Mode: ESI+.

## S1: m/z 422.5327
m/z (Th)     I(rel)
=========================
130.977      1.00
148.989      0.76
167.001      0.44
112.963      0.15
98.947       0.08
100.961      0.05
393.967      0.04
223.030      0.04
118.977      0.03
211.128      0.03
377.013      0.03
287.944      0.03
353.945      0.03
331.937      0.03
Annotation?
Reads as inorganic or metal-containing ion. tR 0.0 min.

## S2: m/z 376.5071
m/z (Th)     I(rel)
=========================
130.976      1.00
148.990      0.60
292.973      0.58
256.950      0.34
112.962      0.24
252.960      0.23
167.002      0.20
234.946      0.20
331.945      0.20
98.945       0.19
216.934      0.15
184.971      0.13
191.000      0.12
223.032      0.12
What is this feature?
Reads as inorganic or metal-containing ion. tR 0.1 min.

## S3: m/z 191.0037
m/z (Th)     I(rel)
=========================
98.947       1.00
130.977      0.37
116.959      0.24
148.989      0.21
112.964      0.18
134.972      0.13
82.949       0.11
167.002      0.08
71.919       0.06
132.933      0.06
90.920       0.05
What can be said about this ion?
Reads as inorganic or metal-containing ion. tR 0.2 min.

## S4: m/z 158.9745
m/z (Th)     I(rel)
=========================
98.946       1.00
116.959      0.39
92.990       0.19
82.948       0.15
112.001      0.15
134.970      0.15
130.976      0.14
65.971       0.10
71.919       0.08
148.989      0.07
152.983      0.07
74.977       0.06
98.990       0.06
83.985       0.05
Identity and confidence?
Reads as inorganic or metal-containing ion. tR 0.3 min.

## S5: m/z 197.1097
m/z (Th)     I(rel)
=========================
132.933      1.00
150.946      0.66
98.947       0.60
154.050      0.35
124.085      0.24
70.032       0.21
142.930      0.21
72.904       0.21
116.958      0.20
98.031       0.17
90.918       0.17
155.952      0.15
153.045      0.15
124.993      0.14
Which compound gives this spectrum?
No confident match or formula. tR 0.3 min.

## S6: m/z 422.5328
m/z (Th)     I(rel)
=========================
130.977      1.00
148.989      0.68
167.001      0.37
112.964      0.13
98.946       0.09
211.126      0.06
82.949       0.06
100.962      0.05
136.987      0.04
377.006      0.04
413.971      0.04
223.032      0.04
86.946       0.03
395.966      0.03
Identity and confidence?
Reads as inorganic or metal-containing ion. tR 0.7 min.

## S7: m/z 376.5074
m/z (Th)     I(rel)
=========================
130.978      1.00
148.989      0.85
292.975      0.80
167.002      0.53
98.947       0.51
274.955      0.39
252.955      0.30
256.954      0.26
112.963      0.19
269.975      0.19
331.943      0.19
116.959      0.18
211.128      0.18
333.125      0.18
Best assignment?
Reads as inorganic or metal-containing ion. tR 0.7 min.

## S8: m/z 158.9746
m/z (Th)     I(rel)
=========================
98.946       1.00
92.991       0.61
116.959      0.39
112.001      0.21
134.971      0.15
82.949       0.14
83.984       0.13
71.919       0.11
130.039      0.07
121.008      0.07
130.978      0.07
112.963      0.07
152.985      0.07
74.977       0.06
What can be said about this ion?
Reads as inorganic or metal-containing ion. tR 0.9 min.

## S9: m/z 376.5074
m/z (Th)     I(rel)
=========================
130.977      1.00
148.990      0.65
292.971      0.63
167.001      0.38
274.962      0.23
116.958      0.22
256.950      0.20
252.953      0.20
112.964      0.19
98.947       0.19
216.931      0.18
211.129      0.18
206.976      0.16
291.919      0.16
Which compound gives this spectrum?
Reads as inorganic or metal-containing ion. tR 1.2 min.

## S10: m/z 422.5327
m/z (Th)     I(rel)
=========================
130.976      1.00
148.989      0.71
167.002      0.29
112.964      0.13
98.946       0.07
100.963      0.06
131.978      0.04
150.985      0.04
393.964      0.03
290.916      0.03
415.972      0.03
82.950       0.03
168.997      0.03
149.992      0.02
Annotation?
Reads as inorganic or metal-containing ion. tR 1.3 min.

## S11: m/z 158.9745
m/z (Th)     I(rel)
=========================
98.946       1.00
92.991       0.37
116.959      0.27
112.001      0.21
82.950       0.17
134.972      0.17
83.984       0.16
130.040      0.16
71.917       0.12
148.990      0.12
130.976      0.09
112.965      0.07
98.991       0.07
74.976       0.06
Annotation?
Reads as inorganic or metal-containing ion. tR 1.6 min.

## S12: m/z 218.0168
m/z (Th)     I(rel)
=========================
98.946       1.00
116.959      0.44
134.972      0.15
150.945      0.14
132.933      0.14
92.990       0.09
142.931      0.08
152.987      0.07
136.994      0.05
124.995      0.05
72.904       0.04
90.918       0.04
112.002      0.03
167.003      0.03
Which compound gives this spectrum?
Reads as inorganic or metal-containing ion. tR 1.7 min.

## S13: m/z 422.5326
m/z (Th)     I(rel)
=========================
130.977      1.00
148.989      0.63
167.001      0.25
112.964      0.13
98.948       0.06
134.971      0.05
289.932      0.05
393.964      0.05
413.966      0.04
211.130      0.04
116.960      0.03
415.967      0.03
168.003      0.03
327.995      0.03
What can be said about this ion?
Reads as inorganic or metal-containing ion. tR 1.9 min.

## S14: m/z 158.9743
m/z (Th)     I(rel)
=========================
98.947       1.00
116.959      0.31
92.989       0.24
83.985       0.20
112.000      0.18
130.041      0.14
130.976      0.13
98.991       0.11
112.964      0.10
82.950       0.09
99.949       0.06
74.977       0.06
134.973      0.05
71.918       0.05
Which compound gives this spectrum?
Reads as inorganic or metal-containing ion. tR 2.2 min.

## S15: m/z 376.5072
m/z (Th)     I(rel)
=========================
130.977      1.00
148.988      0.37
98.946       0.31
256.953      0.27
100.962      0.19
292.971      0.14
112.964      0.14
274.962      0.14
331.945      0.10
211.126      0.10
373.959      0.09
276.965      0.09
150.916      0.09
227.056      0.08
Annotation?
Reads as inorganic or metal-containing ion. tR 2.5 min.

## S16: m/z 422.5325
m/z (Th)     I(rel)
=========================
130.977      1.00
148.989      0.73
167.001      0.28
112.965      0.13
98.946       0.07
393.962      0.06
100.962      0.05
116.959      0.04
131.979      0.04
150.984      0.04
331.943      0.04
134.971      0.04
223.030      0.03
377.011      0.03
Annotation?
Reads as inorganic or metal-containing ion. tR 2.5 min.

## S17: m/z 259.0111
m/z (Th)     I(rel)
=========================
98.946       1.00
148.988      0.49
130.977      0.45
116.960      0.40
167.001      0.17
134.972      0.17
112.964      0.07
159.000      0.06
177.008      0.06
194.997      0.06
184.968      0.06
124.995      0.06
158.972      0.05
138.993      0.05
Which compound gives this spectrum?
Reads as inorganic or metal-containing ion. tR 2.8 min.

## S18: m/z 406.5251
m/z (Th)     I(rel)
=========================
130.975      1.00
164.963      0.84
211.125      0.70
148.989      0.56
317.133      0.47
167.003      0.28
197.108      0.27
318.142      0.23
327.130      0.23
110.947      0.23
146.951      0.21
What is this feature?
Reads as inorganic or metal-containing ion. A better scan would help confirm this. tR 2.9 min.

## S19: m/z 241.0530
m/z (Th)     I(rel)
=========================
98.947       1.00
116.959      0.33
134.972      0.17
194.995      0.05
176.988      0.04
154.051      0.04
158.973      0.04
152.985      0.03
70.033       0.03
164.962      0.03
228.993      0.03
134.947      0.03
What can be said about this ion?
Reads as inorganic or metal-containing ion. tR 3.0 min.

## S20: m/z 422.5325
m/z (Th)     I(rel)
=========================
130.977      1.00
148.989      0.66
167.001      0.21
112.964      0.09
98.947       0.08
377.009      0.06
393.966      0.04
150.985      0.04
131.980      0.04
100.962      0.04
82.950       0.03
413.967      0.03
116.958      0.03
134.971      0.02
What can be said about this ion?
Reads as inorganic or metal-containing ion. tR 3.0 min.

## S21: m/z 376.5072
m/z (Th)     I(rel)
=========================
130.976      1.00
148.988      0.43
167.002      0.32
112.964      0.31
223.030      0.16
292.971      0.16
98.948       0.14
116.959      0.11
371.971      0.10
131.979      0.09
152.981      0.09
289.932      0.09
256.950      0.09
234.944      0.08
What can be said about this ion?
Reads as inorganic or metal-containing ion. tR 3.1 min.

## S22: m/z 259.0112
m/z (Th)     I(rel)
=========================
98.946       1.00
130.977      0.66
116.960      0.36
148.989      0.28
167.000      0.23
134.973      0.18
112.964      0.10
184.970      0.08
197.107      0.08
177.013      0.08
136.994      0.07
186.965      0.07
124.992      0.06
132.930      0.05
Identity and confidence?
Reads as inorganic or metal-containing ion. tR 3.3 min.

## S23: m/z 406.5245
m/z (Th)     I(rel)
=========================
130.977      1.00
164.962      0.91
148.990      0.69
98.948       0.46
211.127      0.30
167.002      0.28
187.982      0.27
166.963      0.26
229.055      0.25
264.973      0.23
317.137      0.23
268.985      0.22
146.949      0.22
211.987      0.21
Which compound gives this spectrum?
Reads as inorganic or metal-containing ion. A better scan would help confirm this. tR 3.3 min.

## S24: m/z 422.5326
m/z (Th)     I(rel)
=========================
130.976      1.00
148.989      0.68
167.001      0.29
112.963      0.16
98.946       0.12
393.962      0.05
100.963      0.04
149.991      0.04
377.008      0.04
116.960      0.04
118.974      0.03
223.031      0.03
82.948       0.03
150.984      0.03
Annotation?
Reads as inorganic or metal-containing ion. tR 3.7 min.

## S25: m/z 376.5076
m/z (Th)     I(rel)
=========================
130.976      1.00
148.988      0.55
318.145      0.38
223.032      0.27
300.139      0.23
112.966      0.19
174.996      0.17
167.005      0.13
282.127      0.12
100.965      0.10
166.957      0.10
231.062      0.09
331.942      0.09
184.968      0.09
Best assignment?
Reads as inorganic or metal-containing ion. A better scan would help confirm this. tR 3.8 min.

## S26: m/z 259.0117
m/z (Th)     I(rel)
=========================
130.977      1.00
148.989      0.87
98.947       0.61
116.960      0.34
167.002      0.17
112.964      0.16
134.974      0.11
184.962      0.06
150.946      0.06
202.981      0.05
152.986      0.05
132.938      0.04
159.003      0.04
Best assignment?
Reads as inorganic or metal-containing ion. tR 3.9 min.

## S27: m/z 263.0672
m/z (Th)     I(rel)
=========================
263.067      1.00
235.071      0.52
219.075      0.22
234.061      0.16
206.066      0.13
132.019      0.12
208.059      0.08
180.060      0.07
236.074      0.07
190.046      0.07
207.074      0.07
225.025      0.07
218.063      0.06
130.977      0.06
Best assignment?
Mass differences fit CO to 235.071. tR 4.3 min.

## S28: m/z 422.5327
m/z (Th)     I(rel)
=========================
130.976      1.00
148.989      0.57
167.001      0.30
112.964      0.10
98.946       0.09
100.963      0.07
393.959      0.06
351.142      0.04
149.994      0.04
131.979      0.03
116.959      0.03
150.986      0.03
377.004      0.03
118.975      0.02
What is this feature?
Reads as inorganic or metal-containing ion. tR 4.3 min.

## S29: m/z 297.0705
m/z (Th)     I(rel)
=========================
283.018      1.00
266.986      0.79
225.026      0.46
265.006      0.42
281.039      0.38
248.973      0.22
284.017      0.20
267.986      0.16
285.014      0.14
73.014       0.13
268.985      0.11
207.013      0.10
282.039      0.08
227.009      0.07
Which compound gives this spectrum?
Reads as metal adduct ion. tR 4.8 min.

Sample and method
Acquired on: impact HD
Study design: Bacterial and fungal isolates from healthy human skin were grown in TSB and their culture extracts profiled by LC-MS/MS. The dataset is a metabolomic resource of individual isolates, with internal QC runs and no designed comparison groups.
Run type: pooled QC
Study: Human Skin Microbiome Isolates
Repository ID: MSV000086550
